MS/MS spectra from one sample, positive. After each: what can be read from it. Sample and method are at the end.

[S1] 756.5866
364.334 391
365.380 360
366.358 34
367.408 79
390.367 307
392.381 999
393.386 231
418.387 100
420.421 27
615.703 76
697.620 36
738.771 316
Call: Composition C43H83NO7P+; not identified further. A better scan would help confirm this. Much of the strong signal is not assigned to this ion. Eluted at 62.5 min.

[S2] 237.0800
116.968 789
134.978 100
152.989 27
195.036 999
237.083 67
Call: Probably not a sample metabolite as such: calcium adduct ion, CaC8H21O3S+. Eluted at 62.8 min.

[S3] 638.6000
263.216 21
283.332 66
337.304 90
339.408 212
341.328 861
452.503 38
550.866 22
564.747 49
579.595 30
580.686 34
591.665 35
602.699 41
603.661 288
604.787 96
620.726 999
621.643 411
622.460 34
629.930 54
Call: Reads as inorganic or metal-containing ion. Eluted at 63.4 min.

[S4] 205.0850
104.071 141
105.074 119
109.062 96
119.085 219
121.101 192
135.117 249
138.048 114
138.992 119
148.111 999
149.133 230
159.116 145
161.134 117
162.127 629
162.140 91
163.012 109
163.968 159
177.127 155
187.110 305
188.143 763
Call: Losses from the precursor: C3H2O3 to 119.085. Small ions: 121.101 C9H13+, 119.085 C9H11+. Eluted at 63.7 min.

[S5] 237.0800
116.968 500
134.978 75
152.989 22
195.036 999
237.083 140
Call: Probably not a sample metabolite as such: calcium adduct ion, CaC8H21O3S+. Eluted at 63.8 min.

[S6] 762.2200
184.055 370
281.065 625 C13H13O7+
282.050 506
283.061 944
284.036 295
285.052 207
343.035 169 C6H15O16+
356.155 94 C13H26NO10+
357.179 162 C17H27NO7+•
417.188 92
429.210 138 C21H33O9+
430.158 193
431.153 514 C19H27O11+
432.146 325
433.127 352 C25H21O7+
503.180 92
504.186 267 C25H30NO10+
505.190 999 C22H33O13+
506.191 578 C29H30O8+•
507.183 918 C25H31O11+
577.655 111
745.115 124
Call: Best ion formula, uncertain: C35H40NO18+. Eluted at 64.1 min.

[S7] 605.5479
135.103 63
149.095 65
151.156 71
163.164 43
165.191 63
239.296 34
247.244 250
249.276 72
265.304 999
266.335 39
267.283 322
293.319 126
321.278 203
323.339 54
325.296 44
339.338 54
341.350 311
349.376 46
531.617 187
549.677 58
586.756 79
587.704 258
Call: Best ion formula, uncertain: C39H73O4+. Eluted at 64.1 min.

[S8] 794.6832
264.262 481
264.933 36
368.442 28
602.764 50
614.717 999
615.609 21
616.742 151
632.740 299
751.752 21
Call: Best ion formula, uncertain: C48H92NO7+. Much of the strong signal is not assigned to this ion. Eluted at 64.2 min.

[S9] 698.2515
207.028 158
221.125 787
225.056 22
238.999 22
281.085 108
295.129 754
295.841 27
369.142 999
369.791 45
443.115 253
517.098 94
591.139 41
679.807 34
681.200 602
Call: Reads as siloxane background ion. A better scan would help confirm this. Eluted at 64.3 min.

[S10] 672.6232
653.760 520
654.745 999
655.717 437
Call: Composition C42H83NNaO3+; not identified further. This ion alone may not settle the call. Eluted at 65.1 min.

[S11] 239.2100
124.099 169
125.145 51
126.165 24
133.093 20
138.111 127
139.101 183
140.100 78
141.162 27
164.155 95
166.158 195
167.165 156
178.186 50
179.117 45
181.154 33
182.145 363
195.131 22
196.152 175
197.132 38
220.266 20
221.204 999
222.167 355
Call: Composition C14H27N2O+; not identified further. A better scan would help confirm this. Much of the strong signal is not assigned to this ion. Eluted at 65.5 min.

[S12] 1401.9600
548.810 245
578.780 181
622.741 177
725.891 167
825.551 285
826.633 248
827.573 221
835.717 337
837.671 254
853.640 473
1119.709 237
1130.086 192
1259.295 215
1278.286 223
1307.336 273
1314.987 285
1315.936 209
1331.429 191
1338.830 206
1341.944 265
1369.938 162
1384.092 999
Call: Losses from the precursor: CH4O to 1369.938, C2H4O2 to 1341.944. Eluted at 65.6 min.

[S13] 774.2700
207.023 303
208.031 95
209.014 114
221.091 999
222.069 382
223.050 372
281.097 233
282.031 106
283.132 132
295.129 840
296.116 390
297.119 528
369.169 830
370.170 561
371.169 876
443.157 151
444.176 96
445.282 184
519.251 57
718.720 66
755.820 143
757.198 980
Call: Reads as siloxane background ion. A better scan would help confirm this. Eluted at 65.8 min.

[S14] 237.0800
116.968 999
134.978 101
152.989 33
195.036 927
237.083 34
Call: Probably not a sample metabolite as such: calcium adduct ion, CaC8H21O3S+. Eluted at 65.9 min.

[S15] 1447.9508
95.085 53 C7H11+
109.101 31
121.101 33
135.117 31
149.132 21
176.992 24
195.002 26
237.220 27
256.958 106 C3H8NaO8P2+
274.969 999 C3H10NaO9P2+
275.972 40
573.486 144
574.489 112
575.502 99
576.504 95
599.501 79
600.504 69
601.517 133
602.520 120
Call: Best ion formula, uncertain: C79H142NaO17P2+. Eluted at 66.0 min.

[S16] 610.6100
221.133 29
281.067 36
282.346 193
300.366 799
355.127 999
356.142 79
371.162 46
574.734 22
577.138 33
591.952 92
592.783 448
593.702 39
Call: Composition C39H80NO3+; not identified further. A better scan would help confirm this. Much of the strong signal is not assigned to this ion. Eluted at 66.6 min.

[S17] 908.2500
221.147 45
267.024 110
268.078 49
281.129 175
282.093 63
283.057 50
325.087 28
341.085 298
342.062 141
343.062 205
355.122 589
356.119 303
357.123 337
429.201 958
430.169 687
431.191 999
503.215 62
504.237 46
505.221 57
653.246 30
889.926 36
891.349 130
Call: Reads as siloxane background ion. A better scan would help confirm this. Eluted at 66.8 min.

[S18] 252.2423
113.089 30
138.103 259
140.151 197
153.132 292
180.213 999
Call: Composition C15H30N3+; not identified further. A better scan would help confirm this. Much of the strong signal is not assigned to this ion. Eluted at 67.4 min.

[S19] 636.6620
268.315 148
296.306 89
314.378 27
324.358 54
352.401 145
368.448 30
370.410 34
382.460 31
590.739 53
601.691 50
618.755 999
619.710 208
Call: Composition C42H86NO2+; not identified further. A better scan would help confirm this. Much of the strong signal is not assigned to this ion. Eluted at 67.5 min.

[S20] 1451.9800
95.085 60 C7H11+
97.101 28
109.101 29
121.101 38
135.116 39
149.132 22
176.992 36
195.002 26
237.221 23
247.242 23
256.958 118 C3H8NaO8P2+
265.252 85 C18H33O+
274.969 999 C3H10NaO9P2+
575.502 458
603.533 462
849.464 32
877.493 31
Call: Ion C79H146NaO17P2+, likely [M+Na]+ of C79H146O17P2; structure open. Eluted at 67.5 min.

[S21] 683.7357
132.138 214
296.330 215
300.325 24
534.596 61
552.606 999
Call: Reads as inorganic or metal-containing ion. Eluted at 67.6 min.

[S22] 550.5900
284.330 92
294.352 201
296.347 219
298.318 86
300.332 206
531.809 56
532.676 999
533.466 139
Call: Reads as inorganic or metal-containing ion. A better scan would help confirm this. Eluted at 67.7 min.

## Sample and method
Organism or sample type: Homo sapiens
MS platform: LTQ Orbitrap Velos
Material: primary human airway epithelial cells
Treatment: mock infection
Time: 48 h
Extract: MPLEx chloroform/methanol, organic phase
Method: lipidomics, positive mode, LTQ Orbitrap Velos, HSS T3 column
Dataset: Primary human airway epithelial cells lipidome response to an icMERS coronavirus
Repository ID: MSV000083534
